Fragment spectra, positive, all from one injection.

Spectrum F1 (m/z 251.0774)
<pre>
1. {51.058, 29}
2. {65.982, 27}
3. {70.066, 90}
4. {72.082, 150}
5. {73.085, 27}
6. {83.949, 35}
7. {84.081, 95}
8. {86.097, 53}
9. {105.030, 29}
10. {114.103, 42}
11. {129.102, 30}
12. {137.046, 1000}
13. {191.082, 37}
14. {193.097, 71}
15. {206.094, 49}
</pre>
The ion is C10H11N4O4+. Class: Imidazopyrimidines. tR 0.5 min.
Candidates, with the chance of each: Inosine, O=c1nc[nH]c2c1ncn2C1OC(CO)C(O)C1O as [M+H-H2O]+ 0.30 | O=c1[nH]cnc2c1ncn2C1OC(CO)=CC1O as [M+H]+ 0.11 | O=c1[nH]cnc2c1ncn2C1C=C(O)C(CO)O1 as [M+H]+ (in silico) 0.03 | none of these 0.56
Peaks: 137.046 C5H5N4O+ (C5H6O3 lost) | 70.066 C4H8N+ (C6H3N3O4 lost)

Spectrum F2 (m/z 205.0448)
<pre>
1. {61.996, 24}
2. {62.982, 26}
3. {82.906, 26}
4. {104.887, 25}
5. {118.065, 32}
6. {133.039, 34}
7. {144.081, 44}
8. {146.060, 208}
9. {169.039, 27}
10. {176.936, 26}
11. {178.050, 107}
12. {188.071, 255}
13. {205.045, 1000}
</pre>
By mass alone: 118.065 C8H8N+. No formula scored well. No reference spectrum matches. tR 1.0 min.

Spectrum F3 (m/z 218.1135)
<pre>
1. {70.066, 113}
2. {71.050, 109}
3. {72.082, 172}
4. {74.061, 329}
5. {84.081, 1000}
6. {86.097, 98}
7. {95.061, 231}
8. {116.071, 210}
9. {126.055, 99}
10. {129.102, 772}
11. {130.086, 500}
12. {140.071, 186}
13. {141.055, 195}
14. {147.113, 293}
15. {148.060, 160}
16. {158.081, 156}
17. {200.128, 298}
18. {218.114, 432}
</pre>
Ion C8H16N3O4+, likely [M+H]+ of C8H15N3O4; structure open. tR 0.4 min.
Peaks: 218.114 precursor | 158.081 C7H12NO3+ (CH4N2O lost) | 148.060 C5H10NO4+ (C3H6N2 lost) | 147.113 C6H15N2O2+ (C2HNO2 lost) | 141.055 C7H9O3+ (CH7N3O lost) | 140.071 C7H10NO2+ (CH6N2O2 lost) | 130.086 C6H12NO2+ (C2H4N2O2 lost) | 129.102 C6H13N2O+ (C2H3NO3 lost) | 126.055 C6H8NO2+ (C2H8N2O2 lost) | 116.071 C5H10NO2+ (C3H6N2O2 lost) | 95.061 C5H7N2+ (C3H9NO4 lost) | 86.097 C5H12N+ (C3H4N2O4 lost) | 84.081 C5H10N+ (C3H6N2O4 lost) | 74.061 C3H8NO+ (C5H8N2O3 lost) | 72.082 C4H10N+ (C4H6N2O4 lost) | 71.050 C4H7O+ (C4H9N3O3 lost) | 70.066 C4H8N+ (C4H8N2O4 lost)

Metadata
Sample origin: Rattus norvegicus
MS platform: Q Exactive
Run details: time: time point 3; treatment: control diet; method: C18 reverse phase, positive mode, Q Exactive; strain: Sprague Dawley; material: feces; extract: methanol-water methanol-water (1:1); sleep: sleep deprivation; latitude and longitude as deposited: 42.06 N, 87.67 W
Project: ONR Primary - Stool and Plasma
